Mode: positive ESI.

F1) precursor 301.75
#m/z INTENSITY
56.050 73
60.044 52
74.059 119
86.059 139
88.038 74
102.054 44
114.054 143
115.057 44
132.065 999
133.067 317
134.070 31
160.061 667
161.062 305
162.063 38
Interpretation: Likely inorganic or metal-containing ion. This scan alone may not settle the call. Estimated probability 0.78. Elutes at 165 s.

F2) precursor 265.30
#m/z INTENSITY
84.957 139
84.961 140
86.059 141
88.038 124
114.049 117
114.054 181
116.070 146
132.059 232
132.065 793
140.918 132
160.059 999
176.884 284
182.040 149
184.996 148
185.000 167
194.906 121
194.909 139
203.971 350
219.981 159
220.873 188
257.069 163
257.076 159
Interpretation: Likely inorganic or metal-containing ion. This scan alone may not settle the call. Estimated probability 0.78. Elutes at 166 s.

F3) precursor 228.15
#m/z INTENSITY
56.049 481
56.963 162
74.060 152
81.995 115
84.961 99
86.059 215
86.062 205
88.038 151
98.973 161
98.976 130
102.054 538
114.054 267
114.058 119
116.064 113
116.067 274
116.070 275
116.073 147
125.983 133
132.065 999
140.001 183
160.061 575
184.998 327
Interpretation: Likely inorganic or metal-containing ion. This scan alone may not settle the call. Estimated probability 0.78. Elutes at 166 s.

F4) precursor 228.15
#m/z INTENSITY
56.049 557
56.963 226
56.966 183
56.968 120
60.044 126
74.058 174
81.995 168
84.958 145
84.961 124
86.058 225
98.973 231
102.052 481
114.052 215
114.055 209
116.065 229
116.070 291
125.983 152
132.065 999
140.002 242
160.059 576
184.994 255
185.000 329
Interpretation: Likely inorganic or metal-containing ion. This scan alone may not settle the call. Estimated probability 0.78. Elutes at 165 s.

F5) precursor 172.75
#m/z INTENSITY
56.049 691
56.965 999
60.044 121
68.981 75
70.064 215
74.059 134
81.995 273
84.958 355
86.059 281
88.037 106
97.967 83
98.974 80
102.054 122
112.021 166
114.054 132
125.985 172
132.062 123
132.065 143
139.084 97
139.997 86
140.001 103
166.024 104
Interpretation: Likely inorganic or metal-containing ion. This scan alone may not settle the call. Estimated probability 0.78. Elutes at 164 s.

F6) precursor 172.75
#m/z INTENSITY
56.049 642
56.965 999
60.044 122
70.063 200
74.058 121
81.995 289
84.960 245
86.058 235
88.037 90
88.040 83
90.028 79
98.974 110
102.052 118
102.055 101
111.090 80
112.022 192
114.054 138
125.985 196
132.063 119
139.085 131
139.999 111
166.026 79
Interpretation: Likely inorganic or metal-containing ion. This scan alone may not settle the call. Estimated probability 0.78. Elutes at 165 s.

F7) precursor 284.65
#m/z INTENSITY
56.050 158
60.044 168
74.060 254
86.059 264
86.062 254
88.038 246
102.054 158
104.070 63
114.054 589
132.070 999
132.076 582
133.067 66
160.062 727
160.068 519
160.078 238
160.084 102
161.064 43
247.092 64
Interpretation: Small ions: 74.060 C3H8NO+, 60.044 C2H6NO+, 56.050 C3H6N+. Elutes at 166 s.

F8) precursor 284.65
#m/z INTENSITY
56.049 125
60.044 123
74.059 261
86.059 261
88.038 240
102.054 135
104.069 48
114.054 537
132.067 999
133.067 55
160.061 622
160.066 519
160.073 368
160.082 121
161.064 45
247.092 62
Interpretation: Small ions: 60.044 C2H6NO+. Elutes at 165 s.

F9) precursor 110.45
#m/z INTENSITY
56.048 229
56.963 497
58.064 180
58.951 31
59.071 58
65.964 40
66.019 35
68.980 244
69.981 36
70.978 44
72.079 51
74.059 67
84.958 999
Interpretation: Likely inorganic or metal-containing ion. This scan alone may not settle the call. Estimated probability 0.78. Elutes at 166 s.

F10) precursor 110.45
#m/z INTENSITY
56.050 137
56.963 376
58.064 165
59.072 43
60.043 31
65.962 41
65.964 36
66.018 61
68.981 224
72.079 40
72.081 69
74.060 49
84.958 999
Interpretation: Likely inorganic or metal-containing ion. Estimated probability 0.80. Elutes at 166 s.

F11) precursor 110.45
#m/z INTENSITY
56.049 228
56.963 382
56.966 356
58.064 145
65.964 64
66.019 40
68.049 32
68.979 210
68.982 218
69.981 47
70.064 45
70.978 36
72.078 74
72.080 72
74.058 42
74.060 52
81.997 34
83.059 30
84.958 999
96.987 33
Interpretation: Likely inorganic or metal-containing ion. This scan alone may not settle the call. Estimated probability 0.78. Elutes at 164 s.

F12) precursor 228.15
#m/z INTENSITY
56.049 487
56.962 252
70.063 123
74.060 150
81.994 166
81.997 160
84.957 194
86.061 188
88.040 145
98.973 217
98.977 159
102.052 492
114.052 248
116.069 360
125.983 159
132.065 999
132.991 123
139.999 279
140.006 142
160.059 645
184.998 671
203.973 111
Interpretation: Likely inorganic or metal-containing ion. This scan alone may not settle the call. Estimated probability 0.78. Elutes at 165 s.

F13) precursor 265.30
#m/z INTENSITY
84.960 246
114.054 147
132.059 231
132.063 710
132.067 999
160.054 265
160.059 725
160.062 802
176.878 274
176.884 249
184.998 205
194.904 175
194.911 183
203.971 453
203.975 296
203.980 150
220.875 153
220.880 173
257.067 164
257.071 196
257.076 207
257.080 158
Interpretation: Likely inorganic or metal-containing ion. This scan alone may not settle the call. Estimated probability 0.78. Elutes at 165 s.

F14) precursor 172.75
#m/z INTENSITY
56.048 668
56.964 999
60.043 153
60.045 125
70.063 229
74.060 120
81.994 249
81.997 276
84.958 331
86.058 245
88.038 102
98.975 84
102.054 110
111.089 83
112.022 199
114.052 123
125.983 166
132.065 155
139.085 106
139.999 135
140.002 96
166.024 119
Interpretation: Likely inorganic or metal-containing ion. This scan alone may not settle the call. Estimated probability 0.78. Elutes at 167 s.

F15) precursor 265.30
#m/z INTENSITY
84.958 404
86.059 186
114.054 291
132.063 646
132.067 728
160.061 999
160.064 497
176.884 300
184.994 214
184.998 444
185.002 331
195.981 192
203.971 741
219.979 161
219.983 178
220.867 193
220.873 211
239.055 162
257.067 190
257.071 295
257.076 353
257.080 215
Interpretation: Likely inorganic or metal-containing ion. This scan alone may not settle the call. Estimated probability 0.78. Elutes at 165 s.

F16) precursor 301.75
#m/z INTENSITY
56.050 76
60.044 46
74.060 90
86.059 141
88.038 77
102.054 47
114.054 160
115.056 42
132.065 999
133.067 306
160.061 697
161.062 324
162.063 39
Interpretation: Likely inorganic or metal-containing ion. This scan alone may not settle the call. Estimated probability 0.78. Elutes at 165 s.

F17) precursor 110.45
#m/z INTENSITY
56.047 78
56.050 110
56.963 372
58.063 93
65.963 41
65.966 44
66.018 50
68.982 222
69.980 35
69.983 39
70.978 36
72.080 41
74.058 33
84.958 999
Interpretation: Likely inorganic or metal-containing ion. Estimated probability 0.80. Elutes at 165 s.

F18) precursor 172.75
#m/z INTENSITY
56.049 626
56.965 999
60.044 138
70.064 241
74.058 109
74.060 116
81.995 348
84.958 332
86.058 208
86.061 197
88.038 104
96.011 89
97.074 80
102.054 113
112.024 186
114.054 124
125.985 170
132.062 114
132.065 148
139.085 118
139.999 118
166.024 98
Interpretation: Likely inorganic or metal-containing ion. This scan alone may not settle the call. Estimated probability 0.78. Elutes at 166 s.

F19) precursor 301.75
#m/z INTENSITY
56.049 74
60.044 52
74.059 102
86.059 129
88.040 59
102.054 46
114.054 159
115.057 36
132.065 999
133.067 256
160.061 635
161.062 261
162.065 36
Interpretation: Likely inorganic or metal-containing ion. This scan alone may not settle the call. Estimated probability 0.78. Elutes at 166 s.

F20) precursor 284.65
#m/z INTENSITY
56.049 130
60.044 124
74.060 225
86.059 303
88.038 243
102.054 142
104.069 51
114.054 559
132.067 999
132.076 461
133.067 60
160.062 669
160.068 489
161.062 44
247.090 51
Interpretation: Likely inorganic or metal-containing ion. This scan alone may not settle the call. Estimated probability 0.78. Elutes at 165 s.

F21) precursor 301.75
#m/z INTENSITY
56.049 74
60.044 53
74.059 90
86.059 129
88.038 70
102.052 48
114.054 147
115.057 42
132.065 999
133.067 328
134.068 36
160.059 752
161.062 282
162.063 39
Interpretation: Likely inorganic or metal-containing ion. This scan alone may not settle the call. Estimated probability 0.78. Elutes at 164 s.

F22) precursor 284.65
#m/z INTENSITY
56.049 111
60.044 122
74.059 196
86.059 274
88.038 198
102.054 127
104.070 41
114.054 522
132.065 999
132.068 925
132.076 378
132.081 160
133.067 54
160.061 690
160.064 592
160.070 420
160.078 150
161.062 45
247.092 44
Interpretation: Likely inorganic or metal-containing ion. This scan alone may not settle the call. Estimated probability 0.78. Elutes at 164 s.

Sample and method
Organism listed for the study: Water
Sample: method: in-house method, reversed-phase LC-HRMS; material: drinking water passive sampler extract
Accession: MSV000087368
